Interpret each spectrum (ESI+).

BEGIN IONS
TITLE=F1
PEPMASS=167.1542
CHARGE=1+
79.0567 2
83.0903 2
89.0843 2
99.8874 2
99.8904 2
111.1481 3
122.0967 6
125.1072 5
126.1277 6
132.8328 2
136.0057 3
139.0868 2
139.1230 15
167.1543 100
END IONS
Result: Mass differences fit C2H4 to 139.1230, C3H6 to 125.1072, C2H7N to 122.0967. Ion formula probably C10H19N2+. Observed at 54.4 min.

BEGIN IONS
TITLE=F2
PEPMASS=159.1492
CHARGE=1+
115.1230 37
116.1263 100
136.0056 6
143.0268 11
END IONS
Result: Ion C8H19N2O+, likely [M+H]+ of C8H18N2O; structure open. Some main peaks are unassigned, so the spectrum may be mixed. Observed at 55.3 min.

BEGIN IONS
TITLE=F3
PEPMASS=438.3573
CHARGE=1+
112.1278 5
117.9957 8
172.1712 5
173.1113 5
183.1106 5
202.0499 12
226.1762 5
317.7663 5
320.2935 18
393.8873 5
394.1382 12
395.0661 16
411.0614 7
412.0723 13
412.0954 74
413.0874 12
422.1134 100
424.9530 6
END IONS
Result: Ion formula probably C26H48NO4+. Some main peaks are unassigned, so the spectrum may be mixed. Observed at 55.6 min.

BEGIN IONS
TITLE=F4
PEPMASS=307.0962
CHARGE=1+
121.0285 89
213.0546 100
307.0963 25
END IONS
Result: Ion formula probably C19H15O4+. Observed at 56.9 min.
Possible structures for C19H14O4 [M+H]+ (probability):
- 0.17 Cc1ccc2occ(C=CC(=O)c3ccccc3O)c(=O)c2c1
- 0.04 O=C(c1ccc(O)cc1)c1ccc(O)c(-c2ccc(O)cc2)c1
- 0.79 none of these

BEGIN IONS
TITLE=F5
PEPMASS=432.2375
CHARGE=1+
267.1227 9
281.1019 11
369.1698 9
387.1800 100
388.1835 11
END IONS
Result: Mass differences fit C2H7N to 387.1800. Candidate ion formulas, none certain: C24H34NO6+ (82% of fragment height). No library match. Observed at 57.7 min.

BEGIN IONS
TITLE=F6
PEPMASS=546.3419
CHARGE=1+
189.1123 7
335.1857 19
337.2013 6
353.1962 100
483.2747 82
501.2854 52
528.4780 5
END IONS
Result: Mass differences fit C2H7N to 501.2854. Candidate ion formulas, none certain: C31H48NO7+ (91% of fragment height). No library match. Observed at 60.0 min.

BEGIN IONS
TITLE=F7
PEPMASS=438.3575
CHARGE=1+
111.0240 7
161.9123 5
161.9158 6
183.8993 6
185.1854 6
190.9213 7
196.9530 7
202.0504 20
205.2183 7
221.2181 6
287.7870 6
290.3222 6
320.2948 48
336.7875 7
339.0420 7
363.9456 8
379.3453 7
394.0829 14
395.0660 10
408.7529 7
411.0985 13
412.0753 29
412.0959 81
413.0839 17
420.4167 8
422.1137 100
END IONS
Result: Ion formula probably C26H48NO4+. Some main peaks are unassigned, so the spectrum may be mixed. Observed at 60.4 min.

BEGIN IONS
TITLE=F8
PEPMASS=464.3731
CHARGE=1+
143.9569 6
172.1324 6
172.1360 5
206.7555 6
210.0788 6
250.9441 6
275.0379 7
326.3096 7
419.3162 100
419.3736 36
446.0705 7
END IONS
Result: Mass differences fit C2H7N to 419.3162. Ion formula probably C28H50NO4+. Observed at 60.9 min.

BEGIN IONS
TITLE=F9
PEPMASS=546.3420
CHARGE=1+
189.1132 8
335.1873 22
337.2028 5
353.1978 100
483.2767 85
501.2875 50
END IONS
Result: Candidate ion formulas, none certain: C31H48NO7+ (92% of fragment height). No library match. Observed at 61.1 min.

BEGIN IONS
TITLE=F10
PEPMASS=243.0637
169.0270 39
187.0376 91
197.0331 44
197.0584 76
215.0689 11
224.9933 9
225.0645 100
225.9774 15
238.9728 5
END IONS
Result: Mass differences fit CO to 215.0689, CH2O2 to 197.0584. No formula scored well. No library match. Observed at 63.0 min.

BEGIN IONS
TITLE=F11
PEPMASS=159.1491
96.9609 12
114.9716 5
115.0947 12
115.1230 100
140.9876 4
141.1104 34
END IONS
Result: Ion C8H19N2O+, likely [M+H]+ of C8H18N2O; structure open. Observed at 64.7 min.

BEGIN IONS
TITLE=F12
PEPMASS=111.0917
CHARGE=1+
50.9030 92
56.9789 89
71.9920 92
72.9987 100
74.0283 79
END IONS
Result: Ion formula probably C6H11N2+. Some main peaks are unassigned, so the spectrum may be mixed. Observed at 64.8 min.

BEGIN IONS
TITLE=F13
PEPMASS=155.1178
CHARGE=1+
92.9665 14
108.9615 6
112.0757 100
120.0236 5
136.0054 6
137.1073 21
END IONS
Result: Mass differences fit H2O to 137.1073. Ion formula probably C8H15N2O+. Another ion of the same compound would help confirm this. Observed at 65.2 min.

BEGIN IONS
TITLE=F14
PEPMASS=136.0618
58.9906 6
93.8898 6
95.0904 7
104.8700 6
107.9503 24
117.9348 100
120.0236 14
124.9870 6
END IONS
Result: Ion formula probably C5H6N5+. Some main peaks are unassigned, so the spectrum may be mixed. Observed at 65.3 min.

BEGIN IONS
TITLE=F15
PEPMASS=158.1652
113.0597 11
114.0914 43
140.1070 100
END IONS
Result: Ion formula probably C8H20N3+. This spectrum alone may not be enough to confirm it. Some main peaks are unassigned, so the spectrum may be mixed. Observed at 65.5 min.

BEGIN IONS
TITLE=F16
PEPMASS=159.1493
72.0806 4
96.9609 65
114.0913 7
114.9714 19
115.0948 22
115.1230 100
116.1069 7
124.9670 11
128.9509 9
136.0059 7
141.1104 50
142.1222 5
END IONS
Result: Ion C8H19N2O+, likely [M+H]+ of C8H18N2O; structure open. Some main peaks are unassigned, so the spectrum may be mixed. Observed at 65.8 min.

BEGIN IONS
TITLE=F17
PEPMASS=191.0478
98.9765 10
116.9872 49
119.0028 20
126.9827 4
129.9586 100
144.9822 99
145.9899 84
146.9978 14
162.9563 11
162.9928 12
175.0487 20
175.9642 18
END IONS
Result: Reads as metal adduct ion. Observed at 66.3 min.

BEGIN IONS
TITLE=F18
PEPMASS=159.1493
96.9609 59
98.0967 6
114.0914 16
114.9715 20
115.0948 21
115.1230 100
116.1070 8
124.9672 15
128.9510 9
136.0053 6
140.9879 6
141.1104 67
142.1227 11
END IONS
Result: Mass differences fit NH3 to 142.1227, C2H7N to 114.0914. Ion formula probably C8H19N2O+. Another ion of the same compound would help confirm this. Some main peaks are unassigned, so the spectrum may be mixed. Observed at 66.3 min.

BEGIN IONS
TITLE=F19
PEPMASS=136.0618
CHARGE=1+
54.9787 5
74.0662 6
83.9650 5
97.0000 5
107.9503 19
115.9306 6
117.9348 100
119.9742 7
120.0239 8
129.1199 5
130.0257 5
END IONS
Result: Ion formula probably C5H6N5+. Some main peaks are unassigned, so the spectrum may be mixed. Observed at 66.4 min.

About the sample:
Source given for the study: environmental samples
Acquired on: LTQ Orbitrap Velos Pro
Study design: Stream water from hydraulic-fracturing-impacted and unimpacted streams was amended with the biocide DBNPA and incubated in microcosms. The study looks for DBNPA degradation products and brominated by-products over time in biotic and abiotic microcosms.
Treatment: DBNPA biocide
Microcosm type: biotic
Time: day 0
Health: hydraulic fracturing unimpacted
Setting: West Elk stream
Material: stream water
Dataset: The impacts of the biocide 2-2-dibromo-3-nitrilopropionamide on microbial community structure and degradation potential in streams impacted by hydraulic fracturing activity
